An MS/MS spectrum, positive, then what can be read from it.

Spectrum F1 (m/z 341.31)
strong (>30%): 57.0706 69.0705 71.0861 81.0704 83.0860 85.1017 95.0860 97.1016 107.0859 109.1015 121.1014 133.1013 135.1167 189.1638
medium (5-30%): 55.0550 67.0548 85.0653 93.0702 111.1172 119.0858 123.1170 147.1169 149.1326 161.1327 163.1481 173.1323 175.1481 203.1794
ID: By mass alone: 123.1170 C9H15+, 119.0858 C9H11+, 111.1172 C8H15+, 109.1015 C8H13+, 107.0859 C8H11+, 97.1016 C7H13+, 95.0860 C7H11+, 93.0702 C7H9+, 85.1017 C6H13+, 85.0653 C5H9O+, 83.0860 C6H11+, 81.0704 C6H9+, 71.0861 C5H11+, 69.0705 C5H9+, 67.0548 C5H7+. Retention time: 6.6 min.

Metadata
Sample origin: Euphorbiaceae
Acquired on: Q-Exactive Plus
Study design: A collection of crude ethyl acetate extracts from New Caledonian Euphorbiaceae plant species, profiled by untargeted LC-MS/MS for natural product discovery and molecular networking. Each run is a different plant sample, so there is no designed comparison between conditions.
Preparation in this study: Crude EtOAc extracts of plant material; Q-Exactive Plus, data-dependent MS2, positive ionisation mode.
Method: Q-Exactive Plus, ddMS2, positive mode
Material: plant crude extract
Extract: ethyl acetate
Setting: New Caledonia
Title: New Caledonian Euphorbiaceae part1
Keywords: euphorbiaceae, new-caledonia
Accession: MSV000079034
